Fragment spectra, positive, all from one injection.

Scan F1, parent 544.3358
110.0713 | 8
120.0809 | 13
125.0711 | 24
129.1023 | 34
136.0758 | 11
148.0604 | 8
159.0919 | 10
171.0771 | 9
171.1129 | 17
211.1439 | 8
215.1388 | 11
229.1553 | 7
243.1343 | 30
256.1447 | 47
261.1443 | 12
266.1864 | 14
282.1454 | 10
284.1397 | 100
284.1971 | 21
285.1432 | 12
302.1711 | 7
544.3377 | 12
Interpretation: Likely formula C25H45N5O8 ([M+H]+, ion C25H46N5O8+). This scan alone may not settle the call. Confidence 0.85. Eluted at 3.1 min.
Peak assignments: 544.3377: precursor | 302.1711: C13H24N3O5+ | 284.1971: C14H26N3O3+ | 284.1397: C16H18N3O2+ | 282.1454: C13H20N3O4+ | 266.1864: C14H24N3O2+ | 261.1443: C11H21N2O5+ | 256.1447: C15H18N3O+ | 243.1343: C11H19N2O4+ | 229.1553: C11H21N2O3+ | 215.1388: C10H19N2O3+ | 211.1439: C11H19N2O2+ | 171.1129: C8H15N2O2+ | 171.0771: C7H11N2O3+ | 159.0919: C10H11N2+ | 148.0604: C5H10NO4+ | 136.0758: C8H10NO+ | 125.0711: C6H9N2O+ | 110.0713: C5H8N3+

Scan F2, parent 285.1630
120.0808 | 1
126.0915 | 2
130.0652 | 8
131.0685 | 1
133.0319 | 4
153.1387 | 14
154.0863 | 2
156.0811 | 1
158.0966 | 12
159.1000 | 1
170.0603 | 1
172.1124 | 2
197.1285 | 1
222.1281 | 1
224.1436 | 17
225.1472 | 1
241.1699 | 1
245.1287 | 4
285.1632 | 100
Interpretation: Low-mass fragments fit 154.0863 C8H12NO2+, 153.1387 C9H17N2+, 126.0915 C7H12NO+. No confident formula. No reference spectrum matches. Eluted at 3.1 min.

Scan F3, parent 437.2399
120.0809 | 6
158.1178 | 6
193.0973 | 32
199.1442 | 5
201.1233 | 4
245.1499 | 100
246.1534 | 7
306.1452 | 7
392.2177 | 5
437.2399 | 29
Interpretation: Tentative composition C21H33N4O6+. Confidence 0.60. Eluted at 3.2 min.
Peak assignments: 437.2399: precursor | 392.2177: C20H30N3O5+ loss of CH3NO | 306.1452: C15H20N3O4+ | 245.1499: C11H21N2O4+ | 201.1233: C9H17N2O3+ | 199.1442: C10H19N2O2+ | 193.0973: C10H13N2O2+ | 158.1178: C8H16NO2+

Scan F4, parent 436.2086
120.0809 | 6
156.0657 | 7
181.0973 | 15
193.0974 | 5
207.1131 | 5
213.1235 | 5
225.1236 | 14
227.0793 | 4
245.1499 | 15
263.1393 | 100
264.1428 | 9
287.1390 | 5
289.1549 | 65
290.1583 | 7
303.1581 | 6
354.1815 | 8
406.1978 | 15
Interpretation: Mass differences fit CH2O to 406.1978. Candidate ion formulas, none certain: C21H30N3O7+ 0.54. Top candidate: [M+H]+ of C21H29N3O7. Under C21H30N3O7+: fragments: 406.1978 C20H28N3O6+, 354.1815 C20H24N3O3+, 289.1549 C16H21N2O3+, 287.1390 C16H19N2O3+, 263.1393 C14H19N2O3+, 245.1499 C11H21N2O4+, 225.1236 C11H17N2O3+, 213.1235 C10H17N2O3+, 207.1131 C11H15N2O2+, 193.0974 C10H13N2O2+, 181.0973 C9H13N2O2+, 156.0657 C7H10NO3+. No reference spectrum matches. Eluted at 3.2 min.

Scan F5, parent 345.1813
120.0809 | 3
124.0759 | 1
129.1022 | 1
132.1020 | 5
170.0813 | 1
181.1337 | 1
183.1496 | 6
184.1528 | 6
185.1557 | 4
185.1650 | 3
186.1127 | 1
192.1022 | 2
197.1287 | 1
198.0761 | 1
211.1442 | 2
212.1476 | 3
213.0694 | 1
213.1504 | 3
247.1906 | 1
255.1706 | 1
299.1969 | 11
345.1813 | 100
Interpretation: Tentative composition C19H25N2O4+. This scan alone may not settle the call. Eluted at 3.2 min.

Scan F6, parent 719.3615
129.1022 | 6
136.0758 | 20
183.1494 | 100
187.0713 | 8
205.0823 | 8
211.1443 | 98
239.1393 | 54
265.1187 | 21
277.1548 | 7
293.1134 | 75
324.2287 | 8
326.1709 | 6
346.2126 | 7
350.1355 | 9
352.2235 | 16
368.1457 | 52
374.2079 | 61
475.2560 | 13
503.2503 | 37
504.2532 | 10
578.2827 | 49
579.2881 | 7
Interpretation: Tentative composition C34H51N6O11+. Confidence 0.62. Eluted at 3.4 min.
Peak assignments: 578.2827: C27H40N5O9+ | 374.2079: C20H28N3O4+ | 368.1457: C16H22N3O7+ | 352.2235: C18H30N3O4+ | 350.1355: C16H20N3O6+ | 346.2126: C19H28N3O3+ | 326.1709: C15H24N3O5+ | 324.2287: C17H30N3O3+ | 293.1134: C14H17N2O5+ | 277.1548: C15H21N2O3+ | 265.1187: C13H17N2O4+ | 239.1393: C12H19N2O3+ | 211.1443: C11H19N2O2+ | 205.0823: C7H13N2O5+ | 187.0713: C7H11N2O4+ | 183.1494: C10H19N2O+ | 136.0758: C8H10NO+

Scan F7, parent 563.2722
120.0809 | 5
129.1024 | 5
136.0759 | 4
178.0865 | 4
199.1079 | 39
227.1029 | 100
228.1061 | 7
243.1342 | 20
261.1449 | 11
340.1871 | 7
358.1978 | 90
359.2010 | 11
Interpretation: Candidate ion formulas, none certain: C27H39N4O9+ 0.09. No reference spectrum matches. Eluted at 3.4 min.

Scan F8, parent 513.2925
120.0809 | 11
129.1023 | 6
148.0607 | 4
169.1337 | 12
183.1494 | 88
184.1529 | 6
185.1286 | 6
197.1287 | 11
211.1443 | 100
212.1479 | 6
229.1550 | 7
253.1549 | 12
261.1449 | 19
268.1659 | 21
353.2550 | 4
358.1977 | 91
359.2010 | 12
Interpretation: Tentative composition C24H41N4O8+. Confidence 0.58. Eluted at 3.4 min.
Peak assignments: 358.1977: C16H28N3O6+ | 268.1659: C13H22N3O3+ | 261.1449: C11H21N2O5+ | 253.1549: C13H21N2O3+ | 229.1550: C11H21N2O3+ | 211.1443: C11H19N2O2+ | 197.1287: C10H17N2O2+ | 185.1286: C9H17N2O2+ | 183.1494: C10H19N2O+ | 169.1337: C9H17N2O+ | 148.0607: C5H10NO4+

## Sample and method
Source: Bacillus sp. BK450
Instrument: Q Exactive
Strain: Bacillus sp. BK450
Medium: R2A
Material: culture supernatant
Extract: methanol-water (1:1)
Method: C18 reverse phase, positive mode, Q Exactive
Data set: Populus trees 153 microbial isolates
MassIVE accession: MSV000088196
